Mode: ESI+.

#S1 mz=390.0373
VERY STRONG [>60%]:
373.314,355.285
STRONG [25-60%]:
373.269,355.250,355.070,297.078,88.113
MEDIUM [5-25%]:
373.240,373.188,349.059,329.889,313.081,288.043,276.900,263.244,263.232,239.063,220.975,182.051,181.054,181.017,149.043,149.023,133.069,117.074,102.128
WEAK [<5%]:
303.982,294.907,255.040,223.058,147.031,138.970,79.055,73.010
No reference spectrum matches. Formula: undetermined. Low-mass fragments fit 102.128 C6H16N+, 88.113 C5H14N+. Eluted at 756 s.

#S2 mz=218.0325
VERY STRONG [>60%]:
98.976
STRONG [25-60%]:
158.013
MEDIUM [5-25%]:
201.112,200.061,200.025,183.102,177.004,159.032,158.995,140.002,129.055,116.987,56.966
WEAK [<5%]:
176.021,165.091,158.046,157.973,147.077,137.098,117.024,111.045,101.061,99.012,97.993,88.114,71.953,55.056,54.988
Likely calcium adduct ion: CaC6H12NO5+. Confidence 0.62. Eluted at 1105 s.

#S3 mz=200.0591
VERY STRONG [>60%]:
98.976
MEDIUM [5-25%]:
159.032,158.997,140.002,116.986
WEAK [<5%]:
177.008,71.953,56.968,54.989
Likely calcium adduct ion: CaC7H14NO3+. Confidence 0.58. Eluted at 1122 s.

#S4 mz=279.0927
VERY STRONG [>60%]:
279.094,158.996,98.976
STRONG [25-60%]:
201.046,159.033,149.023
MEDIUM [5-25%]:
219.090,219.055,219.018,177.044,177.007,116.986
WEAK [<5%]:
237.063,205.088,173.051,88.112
The ion is C18H16OP+. Some main peaks are unassigned, so the spectrum may be mixed. Eluted at 1086 s.

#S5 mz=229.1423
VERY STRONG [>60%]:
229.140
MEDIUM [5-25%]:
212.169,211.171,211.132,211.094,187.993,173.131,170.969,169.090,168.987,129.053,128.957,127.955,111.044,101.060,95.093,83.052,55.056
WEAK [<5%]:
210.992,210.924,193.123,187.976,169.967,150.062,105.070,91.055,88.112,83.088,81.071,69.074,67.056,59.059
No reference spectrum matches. Formula: undetermined. Mass differences fit H2O to 211.132. Low-mass fragments fit 101.060 C5H9O2+, 88.112 C5H14N+. Eluted at 994 s.

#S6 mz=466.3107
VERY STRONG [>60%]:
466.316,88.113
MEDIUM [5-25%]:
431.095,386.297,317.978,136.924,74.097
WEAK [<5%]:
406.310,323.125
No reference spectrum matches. Candidate ion formulas, none certain: C33H40NO+ (score 0.28, explains 58%). Low-mass fragments fit 88.113 C5H14N+, 74.097 C4H12N+. Eluted at 957 s.

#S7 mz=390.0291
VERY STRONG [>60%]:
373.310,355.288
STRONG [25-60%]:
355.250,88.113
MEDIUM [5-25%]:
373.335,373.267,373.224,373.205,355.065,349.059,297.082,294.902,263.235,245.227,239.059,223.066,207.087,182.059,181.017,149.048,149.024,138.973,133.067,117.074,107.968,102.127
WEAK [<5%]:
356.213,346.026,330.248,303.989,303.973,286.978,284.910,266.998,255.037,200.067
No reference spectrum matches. Formula: undetermined. Low-mass fragments fit 102.127 C6H16N+, 88.113 C5H14N+. Eluted at 807 s.

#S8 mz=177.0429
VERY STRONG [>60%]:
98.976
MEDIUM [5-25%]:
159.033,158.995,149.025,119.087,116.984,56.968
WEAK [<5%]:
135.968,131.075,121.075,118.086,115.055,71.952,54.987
Likely metal adduct ion. Confidence 0.84. Eluted at 1110 s.

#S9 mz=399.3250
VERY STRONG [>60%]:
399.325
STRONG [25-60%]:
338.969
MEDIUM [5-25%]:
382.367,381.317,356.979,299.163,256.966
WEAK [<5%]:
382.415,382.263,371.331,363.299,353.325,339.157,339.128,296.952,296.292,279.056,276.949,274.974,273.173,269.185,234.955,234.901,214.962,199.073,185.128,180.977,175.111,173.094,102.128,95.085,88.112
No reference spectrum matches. Formula: undetermined. Mass differences fit H2O to 381.317. Low-mass fragments fit 88.112 C5H14N+. Eluted at 960 s.

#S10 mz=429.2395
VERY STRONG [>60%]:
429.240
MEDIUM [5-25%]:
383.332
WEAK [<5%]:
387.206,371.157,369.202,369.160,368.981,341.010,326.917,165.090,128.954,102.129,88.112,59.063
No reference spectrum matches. Formula: undetermined. Low-mass fragments fit 102.129 C6H16N+, 88.112 C5H14N+. Eluted at 967 s.

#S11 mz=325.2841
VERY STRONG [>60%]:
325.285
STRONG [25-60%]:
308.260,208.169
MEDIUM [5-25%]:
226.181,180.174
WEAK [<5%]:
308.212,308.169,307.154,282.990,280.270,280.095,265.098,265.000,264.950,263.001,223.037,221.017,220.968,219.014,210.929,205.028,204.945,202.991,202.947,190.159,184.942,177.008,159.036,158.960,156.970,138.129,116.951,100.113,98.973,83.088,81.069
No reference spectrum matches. Candidate ion formulas, none certain: C19H37N2O2+ (score 0.97, explains 47%). Top candidate: [M+H]+ of C19H36N2O2. Assuming C19H37N2O2+: main product ions: 308.260 C19H34NO2+, 226.181 C13H24NO2+, 208.169 C13H22NO+, 180.174 C12H22N+, 138.129 C9H16N+, 81.069 C6H9+. Eluted at 1102 s.

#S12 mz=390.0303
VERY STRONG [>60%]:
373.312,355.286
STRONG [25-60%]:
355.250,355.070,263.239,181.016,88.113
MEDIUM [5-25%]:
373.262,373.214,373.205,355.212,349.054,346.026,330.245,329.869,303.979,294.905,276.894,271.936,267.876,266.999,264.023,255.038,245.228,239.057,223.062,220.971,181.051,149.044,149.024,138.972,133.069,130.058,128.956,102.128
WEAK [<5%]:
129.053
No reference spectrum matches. Formula: undetermined. Low-mass fragments fit 102.128 C6H16N+, 88.113 C5H14N+. Eluted at 1027 s.

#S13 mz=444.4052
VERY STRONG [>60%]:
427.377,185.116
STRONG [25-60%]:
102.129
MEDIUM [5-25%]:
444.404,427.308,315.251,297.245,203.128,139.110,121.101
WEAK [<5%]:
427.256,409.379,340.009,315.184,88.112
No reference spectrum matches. Formula: undetermined. Low-mass fragments fit 121.101 C9H13+, 102.129 C6H16N+. Eluted at 1051 s.

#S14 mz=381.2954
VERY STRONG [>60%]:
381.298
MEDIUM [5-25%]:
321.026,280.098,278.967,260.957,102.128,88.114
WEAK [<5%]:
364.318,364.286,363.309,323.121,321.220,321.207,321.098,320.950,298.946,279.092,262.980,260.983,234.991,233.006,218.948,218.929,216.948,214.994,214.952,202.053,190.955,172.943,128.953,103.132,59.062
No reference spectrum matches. Formula: undetermined. Low-mass fragments fit 102.128 C6H16N+, 59.062 C2H7N2+. Eluted at 1036 s.

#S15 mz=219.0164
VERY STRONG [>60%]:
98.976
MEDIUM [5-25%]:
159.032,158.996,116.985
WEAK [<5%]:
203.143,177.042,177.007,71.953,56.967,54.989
Likely metal adduct ion. Confidence 0.66. Eluted at 1095 s.

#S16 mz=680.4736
VERY STRONG [>60%]:
663.451 [C42H64O4P+]
STRONG [25-60%]:
607.388 [C38H56O4P+]
MEDIUM [5-25%]:
680.479 [C42H67NO4P+ precursor],551.328 [C34H48O4P+],495.265 [C30H40O4P+],439.205 [C26H32O4P+]
[M+NH4]+ of C42H63O4P; probably Tris(2,4-di-tert-butylphenyl)phosphate, CC(C)(C)c1ccc(OP(=O)(Oc2ccc(C(C)(C)C)cc2C(C)(C)C)Oc2ccc(C(C)(C)C)cc2C(C)(C)C)c(C(C)(C)C)c1 or a near isomer. Likely class: Organic phosphoric acids and derivatives. Confidence 0.78. Eluted at 850 s.
Chance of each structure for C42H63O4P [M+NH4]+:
- 0.36 Tris(2,4-di-tert-butylphenyl)phosphate, CC(C)(C)c1ccc(OP(=O)(Oc2ccc(C(C)(C)C)cc2C(C)(C)C)Oc2ccc(C(C)(C)C)cc2C(C)(C)C)c(C(C)(C)C)c1
- 0.04 tris(3,5-ditert-butylphenyl) phosphate, CC(C)(C)c1cc(OP(=O)(Oc2cc(C(C)(C)C)cc(C(C)(C)C)c2)Oc2cc(C(C)(C)C)cc(C(C)(C)C)c2)cc(C(C)(C)C)c1
- 0.60 none of these

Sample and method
Sample origin: Rattus norvegicus
Genotype: low capacity runner
Feeding state: Fast
Method: reversed phase LC-QTOF
Time: 52 weeks of diet
Material: plasma
Treatment: ad libitum feeding
Dataset: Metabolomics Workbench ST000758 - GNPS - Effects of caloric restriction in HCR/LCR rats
